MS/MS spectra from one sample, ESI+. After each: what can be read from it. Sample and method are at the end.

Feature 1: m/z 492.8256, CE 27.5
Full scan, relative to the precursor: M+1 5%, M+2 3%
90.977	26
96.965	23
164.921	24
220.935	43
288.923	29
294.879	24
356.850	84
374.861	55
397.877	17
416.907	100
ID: Likely inorganic or metal-containing ion. Confidence 0.80. Retention 2004 s.

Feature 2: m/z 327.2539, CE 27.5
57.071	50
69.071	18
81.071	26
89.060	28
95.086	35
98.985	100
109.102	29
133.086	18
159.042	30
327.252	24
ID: Ion formula probably C19H35O4+. Possibly formed in the source. Confidence 0.57. The spectrum may be mixed. Retention 2012 s.
Peak assignments: 57.071: C4H9+; 69.071: C5H9+; 81.071: C6H9+; 95.086: C7H11+; 109.102: C8H13+; 327.252: C19H35O4+ (precursor)

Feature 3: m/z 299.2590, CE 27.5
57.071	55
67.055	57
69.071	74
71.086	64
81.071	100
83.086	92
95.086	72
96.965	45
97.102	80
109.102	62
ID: Likely the lipid FA 18:1;O (C18H34O3, [M+H]+). Confidence 0.80. The spectrum may be mixed. Retention 2010 s.
Peak assignments: 57.071: C4H9+; 67.055: C5H7+; 69.071: C5H9+; 71.086: C5H11+; 81.071: C6H9+; 83.086: C6H11+; 95.086: C7H11+; 97.102: C7H13+; 109.102: C8H13+

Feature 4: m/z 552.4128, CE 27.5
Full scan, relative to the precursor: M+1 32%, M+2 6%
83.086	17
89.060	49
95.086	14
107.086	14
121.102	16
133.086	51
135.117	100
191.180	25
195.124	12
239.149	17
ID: Ion formula probably C28H58NO9+. Confidence 0.64. Retention 2011 s.
Peak assignments: 83.086: C6H11+; 89.060: C4H9O2+; 95.086: C7H11+; 107.086: C8H11+; 121.102: C9H13+; 133.086: C6H13O3+; 135.117: C10H15+; 191.180: C14H23+; 195.124: C8H19O5+; 239.149: C10H23O6+

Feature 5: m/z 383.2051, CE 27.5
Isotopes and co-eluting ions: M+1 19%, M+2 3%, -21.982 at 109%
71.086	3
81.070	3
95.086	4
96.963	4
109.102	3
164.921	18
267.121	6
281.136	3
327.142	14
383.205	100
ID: Ion formula C18H32NaO7+; adduct and structure open. Confidence 0.91. Retention 2014 s.
Peak assignments: 71.086: C5H11+; 81.070: C6H9+; 95.086: C7H11+; 109.102: C8H13+; 267.121: C12H20NaO5+; 327.142: C14H24NaO7+ loss of C4H8; 383.205: C18H32NaO7+ (precursor)

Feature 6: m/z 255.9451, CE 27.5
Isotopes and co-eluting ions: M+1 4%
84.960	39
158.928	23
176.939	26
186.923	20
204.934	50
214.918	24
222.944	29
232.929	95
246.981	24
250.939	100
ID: Likely inorganic or metal-containing ion. Confidence 0.80. Retention 2006 s.

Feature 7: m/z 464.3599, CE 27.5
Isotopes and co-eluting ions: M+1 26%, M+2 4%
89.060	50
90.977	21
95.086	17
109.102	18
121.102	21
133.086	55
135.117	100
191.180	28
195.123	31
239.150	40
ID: Candidate ion formulas, none certain: C24H50NO7+ (88% of fragment height). The first would be C24H46O7 as [M+NH4]+. Under C24H50NO7+: main product ions: 239.150 C10H23O6+, 195.123 C8H19O5+, 191.180 C14H23+, 135.117 C10H15+, 121.102 C9H13+, 109.102 C8H13+, 95.086 C7H11+. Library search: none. Retention 2013 s.

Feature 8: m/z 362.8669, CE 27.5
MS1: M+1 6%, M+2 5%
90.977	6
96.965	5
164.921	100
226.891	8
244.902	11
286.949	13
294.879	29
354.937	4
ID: Likely inorganic or metal-containing ion. Confidence 0.80. Retention 2008 s.

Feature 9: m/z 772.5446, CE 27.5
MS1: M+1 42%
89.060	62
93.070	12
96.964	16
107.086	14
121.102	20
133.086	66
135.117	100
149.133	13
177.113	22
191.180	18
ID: Ion formula probably C38H78NO14+. This spectrum alone may not be enough to confirm it. Confidence 0.78. Retention 2009 s.
Peak assignments: 89.060: C4H9O2+; 93.070: C7H9+; 107.086: C8H11+; 121.102: C9H13+; 133.086: C6H13O3+; 135.117: C10H15+; 149.133: C11H17+; 177.113: C8H17O4+; 191.180: C14H23+

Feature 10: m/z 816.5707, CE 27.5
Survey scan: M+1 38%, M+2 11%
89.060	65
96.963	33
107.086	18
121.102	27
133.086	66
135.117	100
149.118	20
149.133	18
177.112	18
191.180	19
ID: Ion formula probably C40H82NO15+. This spectrum alone may not be enough to confirm it. Confidence 0.83. Retention 2015 s.
Peak assignments: 89.060: C4H9O2+; 107.086: C8H11+; 121.102: C9H13+; 133.086: C6H13O3+; 135.117: C10H15+; 149.118: C7H17O3+; 149.133: C11H17+; 177.112: C8H17O4+; 191.180: C14H23+
Chance of each structure for C40H78O15 [M+NH4]+: CCCCCCCC(=O)OCCOCCOCCOCCOCCOCCOCCOCCOCCOCCOCCOCCOC(=O)CCCCCCC (0.31); CCCCCCCCCC(=O)OCCOCCOCCOCCOCCOCCOCCOCCOCCOCCOCCOCCOC(=O)CCCCC (0.08); CCCCC(CC)C(=O)OCCOCCOCCOCCOCCOCCOCCOCCOCCOCCOCCOCCOC(=O)C(CC)CCCC (0.08); CCCCCCCC(=O)OCCOCCOCCOCCOCCOCCOCCOCCOCCOCCOCCOCCOC(=O)C(CC)CCCC (0.06); something else (0.47)

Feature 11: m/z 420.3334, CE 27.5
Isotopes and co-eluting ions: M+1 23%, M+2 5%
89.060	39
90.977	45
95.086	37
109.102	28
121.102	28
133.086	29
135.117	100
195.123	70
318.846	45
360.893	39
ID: Ion C22H46NO6+, likely [M+NH4]+ of C22H42O6; structure open. A better scan would help confirm this. Confidence 0.85. Retention 2011 s.
Peak assignments: 95.086: C7H11+; 109.102: C8H13+; 121.102: C9H13+; 135.117: C10H15+; 195.123: C8H19O5+

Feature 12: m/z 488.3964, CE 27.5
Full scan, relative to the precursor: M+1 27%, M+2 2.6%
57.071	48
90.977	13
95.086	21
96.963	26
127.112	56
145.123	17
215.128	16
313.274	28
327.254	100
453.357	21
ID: Ion formula probably C27H54NO6+. Retention 2012 s.
Peak assignments: 57.071: C4H9+; 95.086: C7H11+; 127.112: C8H15O+; 145.123: C8H17O2+; 215.128: C11H19O4+; 327.254: C19H35O4+

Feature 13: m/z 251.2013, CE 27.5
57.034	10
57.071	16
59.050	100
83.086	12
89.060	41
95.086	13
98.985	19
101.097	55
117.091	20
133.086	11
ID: Ion C16H27O2+, likely [M+H]+ of C16H26O2; structure open. Confidence 0.78. The spectrum may be mixed. Retention 2009 s.
Peak assignments: 57.034: C3H5O+; 57.071: C4H9+; 59.050: C3H7O+; 83.086: C6H11+; 95.086: C7H11+; 101.097: C6H13O+; 117.091: C6H13O2+

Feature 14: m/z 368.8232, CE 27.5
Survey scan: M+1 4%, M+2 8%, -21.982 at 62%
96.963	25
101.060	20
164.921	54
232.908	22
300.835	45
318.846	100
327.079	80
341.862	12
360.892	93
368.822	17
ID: Likely inorganic or metal-containing ion. Confidence 0.80. Retention 2015 s.

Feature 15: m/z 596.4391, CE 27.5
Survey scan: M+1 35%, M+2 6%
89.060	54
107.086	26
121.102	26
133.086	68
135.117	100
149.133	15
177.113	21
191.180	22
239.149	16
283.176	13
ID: Ion formula probably C30H62NO10+. Confidence 0.52. Retention 2010 s.
Peak assignments: 89.060: C4H9O2+; 107.086: C8H11+; 121.102: C9H13+; 133.086: C6H13O3+; 135.117: C10H15+; 149.133: C11H17+; 177.113: C8H17O4+; 191.180: C14H23+; 239.149: C10H23O6+; 283.176: C12H27O7+

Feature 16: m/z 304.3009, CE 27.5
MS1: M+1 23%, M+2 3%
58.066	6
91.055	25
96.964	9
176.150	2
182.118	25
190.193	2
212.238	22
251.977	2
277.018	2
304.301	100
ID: Ion formula probably C21H38N+. This spectrum alone may not be enough to confirm it. Confidence 0.84. Retention 2006 s.
Peak assignments: 58.066: C3H8N+; 91.055: C7H7+; 212.238: C14H30N+ loss of C7H8; 304.301: C21H38N+ (precursor)

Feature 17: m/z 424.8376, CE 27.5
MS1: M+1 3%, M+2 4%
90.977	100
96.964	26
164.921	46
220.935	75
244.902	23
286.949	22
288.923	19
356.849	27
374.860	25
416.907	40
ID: Likely inorganic or metal-containing ion. Confidence 0.80. Retention 2012 s.

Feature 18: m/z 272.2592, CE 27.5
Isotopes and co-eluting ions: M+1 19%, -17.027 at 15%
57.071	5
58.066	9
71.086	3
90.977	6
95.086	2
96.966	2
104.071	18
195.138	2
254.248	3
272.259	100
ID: [M+H]+ of C16H33NO2; a weak lead is 2-(Dodecyldimethylammonio)acetate, CCCCCCCCCCCC[N+](C)(C)CC(=O)[O-] or something close to it. Confidence 0.66. Retention 2011 s.
Peak assignments: 57.071: C4H9+; 58.066: C3H8N+; 71.086: C5H11+; 95.086: C7H11+; 104.071: C4H10NO2+; 272.259: C16H34NO2+ (precursor)
Chance of each structure for C16H33NO2 [M+H]+: 2-(Dodecyldimethylammonio)acetate, CCCCCCCCCCCC[N+](C)(C)CC(=O)[O-] (0.66); something else (0.34)

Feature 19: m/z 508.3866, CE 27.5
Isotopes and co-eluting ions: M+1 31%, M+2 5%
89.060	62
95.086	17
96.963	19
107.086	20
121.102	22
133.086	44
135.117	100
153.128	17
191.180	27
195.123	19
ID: Ion C26H54NO8+, likely [M+NH4]+ of C26H50O8; structure open. Confidence 0.77. Retention 2005 s.
Peak assignments: 89.060: C4H9O2+; 95.086: C7H11+; 107.086: C8H11+; 121.102: C9H13+; 133.086: C6H13O3+; 135.117: C10H15+; 153.128: C10H17O+; 191.180: C14H23+; 195.123: C8H19O5+

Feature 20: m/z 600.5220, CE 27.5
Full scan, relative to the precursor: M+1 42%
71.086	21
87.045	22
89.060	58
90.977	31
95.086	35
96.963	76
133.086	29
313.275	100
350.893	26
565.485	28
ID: Ion formula probably C35H70NO6+. Retention 2004 s.
Peak assignments: 71.086: C5H11+; 87.045: C4H7O2+; 95.086: C7H11+; 313.275: C19H37O3+; 565.485: C35H65O5+ loss of H2O + NH3

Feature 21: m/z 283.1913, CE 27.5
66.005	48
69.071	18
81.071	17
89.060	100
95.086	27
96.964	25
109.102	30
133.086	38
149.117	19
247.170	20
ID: Ion formula probably C16H27O4+. Confidence 0.84. The spectrum may be mixed. Retention 2009 s.
Peak assignments: 69.071: C5H9+; 81.071: C6H9+; 95.086: C7H11+; 109.102: C8H13+; 149.117: C7H17O3+; 247.170: C16H23O2+ loss of 2 H2O

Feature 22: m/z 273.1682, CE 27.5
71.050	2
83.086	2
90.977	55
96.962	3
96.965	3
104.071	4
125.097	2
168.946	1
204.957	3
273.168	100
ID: Ion formula C12H26NaO5+; adduct and structure open. This ion alone may not settle the call. The spectrum may be mixed. Retention 2006 s.

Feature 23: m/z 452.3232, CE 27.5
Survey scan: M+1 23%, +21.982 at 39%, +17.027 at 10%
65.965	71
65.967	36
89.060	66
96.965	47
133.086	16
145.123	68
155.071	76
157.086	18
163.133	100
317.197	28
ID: Tentatively Bis[2-(2-butoxyethoxy)ethyl] hexandioate, CCCCOCCOCCOC(=O)CCCCC(=O)OCCOCCOCCCC (C22H42O8, [M+NH4]+). A better scan would help confirm this. Confidence 0.67. Retention 2015 s.
Peak assignments: 89.060: C4H9O2+; 133.086: C6H13O3+; 145.123: C8H17O2+; 155.071: C8H11O3+; 157.086: C8H13O3+; 163.133: C8H19O3+
Chance of each structure for C22H42O8 [M+NH4]+: Bis[2-(2-butoxyethoxy)ethyl] hexandioate, CCCCOCCOCCOC(=O)CCCCC(=O)OCCOCCOCCCC (0.67); something else (0.33)

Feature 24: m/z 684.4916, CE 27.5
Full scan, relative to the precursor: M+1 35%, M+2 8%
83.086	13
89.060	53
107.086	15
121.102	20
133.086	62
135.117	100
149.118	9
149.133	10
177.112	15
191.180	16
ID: Ion formula probably C34H70NO12+. Confidence 0.70. Retention 2011 s.
Peak assignments: 83.086: C6H11+; 89.060: C4H9O2+; 107.086: C8H11+; 121.102: C9H13+; 133.086: C6H13O3+; 135.117: C10H15+; 149.118: C7H17O3+; 149.133: C11H17+; 177.112: C8H17O4+; 191.180: C14H23+
Chance of each structure for C34H66O12 [M+NH4]+: CC(C)CC(C)(C#CC(C)(CC(C)C)OCCOCCOCCOCCOCCO)OCCOCCOCCOCCOCCO (0.21); something else (0.79)

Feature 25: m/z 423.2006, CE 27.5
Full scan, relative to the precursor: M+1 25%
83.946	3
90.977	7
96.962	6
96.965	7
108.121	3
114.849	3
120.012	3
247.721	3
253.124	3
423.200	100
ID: Ion formula C20H32NaO8+; adduct and structure open. This ion alone may not settle the call. Retention 2007 s.

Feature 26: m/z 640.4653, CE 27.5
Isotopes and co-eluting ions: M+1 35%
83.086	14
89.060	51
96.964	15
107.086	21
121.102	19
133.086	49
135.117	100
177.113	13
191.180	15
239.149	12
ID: Ion formula probably C32H66NO11+. This spectrum alone may not be enough to confirm it. Confidence 0.79. Retention 2005 s.
Peak assignments: 83.086: C6H11+; 89.060: C4H9O2+; 107.086: C8H11+; 121.102: C9H13+; 133.086: C6H13O3+; 135.117: C10H15+; 177.113: C8H17O4+; 191.180: C14H23+; 239.149: C10H23O6+

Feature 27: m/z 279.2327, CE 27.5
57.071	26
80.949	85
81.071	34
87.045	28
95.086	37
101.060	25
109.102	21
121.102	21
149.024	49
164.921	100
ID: Ion formula probably C18H31O2+. Confidence 0.76. The spectrum may be mixed. Retention 2012 s.
Peak assignments: 57.071: C4H9+; 81.071: C6H9+; 87.045: C4H7O2+; 95.086: C7H11+; 101.060: C5H9O2+; 109.102: C8H13+; 121.102: C9H13+

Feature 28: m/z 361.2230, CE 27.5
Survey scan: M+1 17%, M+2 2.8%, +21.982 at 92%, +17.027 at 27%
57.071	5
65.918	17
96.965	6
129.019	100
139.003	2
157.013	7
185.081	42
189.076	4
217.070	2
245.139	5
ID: [M+H]+ of C18H32O7, probably Tributyl citrate, CCCCOC(=O)CC(O)(CC(=O)OCCCC)C(=O)OCCCC. Confidence 0.82. Retention 2014 s.
Peak assignments: 57.071: C4H9+; 129.019: C5H5O4+; 157.013: C6H5O5+; 185.081: C9H13O4+; 245.139: C12H21O5+
Chance of each structure for C18H32O7 [M+H]+: Tributyl citrate, CCCCOC(=O)CC(O)(CC(=O)OCCCC)C(=O)OCCCC (0.82); tris(2-methylpropyl) 2-hydroxypropane-1,2,3-tricarboxylate, CC(C)COC(=O)CC(O)(CC(=O)OCC(C)C)C(=O)OCC(C)C (0.05); something else (0.13)

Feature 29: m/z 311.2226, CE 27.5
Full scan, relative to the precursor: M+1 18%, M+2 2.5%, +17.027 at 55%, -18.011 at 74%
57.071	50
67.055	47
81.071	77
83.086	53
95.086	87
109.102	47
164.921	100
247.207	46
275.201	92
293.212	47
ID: Ion formula C18H31O4+; adduct and structure open. Confidence 1.00. Retention 2009 s.
Peak assignments: 57.071: C4H9+; 67.055: C5H7+; 81.071: C6H9+; 83.086: C6H11+; 95.086: C7H11+; 109.102: C8H13+; 247.207: C17H27O+ loss of CH2O2 + H2O; 275.201: C18H27O2+ loss of 2 H2O; 293.212: C18H29O3+ loss of H2O

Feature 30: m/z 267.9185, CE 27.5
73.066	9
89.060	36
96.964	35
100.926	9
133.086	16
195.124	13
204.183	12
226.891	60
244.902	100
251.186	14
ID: No formula scored well. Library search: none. The spectrum may be mixed. Retention 2007 s.

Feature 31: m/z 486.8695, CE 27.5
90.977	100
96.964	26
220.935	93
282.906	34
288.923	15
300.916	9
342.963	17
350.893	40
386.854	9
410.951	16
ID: Likely inorganic or metal-containing ion. Confidence 0.80. Retention 2007 s.

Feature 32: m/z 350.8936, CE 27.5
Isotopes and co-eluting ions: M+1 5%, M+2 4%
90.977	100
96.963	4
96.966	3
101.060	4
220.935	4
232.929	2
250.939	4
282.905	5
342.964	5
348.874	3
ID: Likely inorganic or metal-containing ion. Confidence 0.80. Retention 2008 s.

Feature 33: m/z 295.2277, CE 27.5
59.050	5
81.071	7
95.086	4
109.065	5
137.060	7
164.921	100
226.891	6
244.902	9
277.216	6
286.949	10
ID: Ion C18H31O3+, likely [M+H]+ of C18H30O3; structure open. Some main peaks are unassigned, so the spectrum may be mixed. The spectrum may be mixed. Retention 2011 s.

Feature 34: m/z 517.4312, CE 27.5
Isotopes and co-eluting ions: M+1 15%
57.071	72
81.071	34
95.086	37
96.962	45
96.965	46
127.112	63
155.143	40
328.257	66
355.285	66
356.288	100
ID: Ion formula C29H58NO6+; adduct and structure open. What was isolated is the M+1 isotope of that ion. Retention 2015 s.

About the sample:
Organism: Homo sapiens
Instrument: Thermo Q Exactive Orbitrap
Study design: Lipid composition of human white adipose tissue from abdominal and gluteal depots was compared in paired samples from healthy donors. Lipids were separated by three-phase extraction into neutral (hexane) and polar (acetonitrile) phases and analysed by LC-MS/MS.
Sample: material: adipose tissue; extract: acetonitrile phase (polar lipids); clinical group: healthy; sample source: Gluteal WAT; extraction phase: ACN
Data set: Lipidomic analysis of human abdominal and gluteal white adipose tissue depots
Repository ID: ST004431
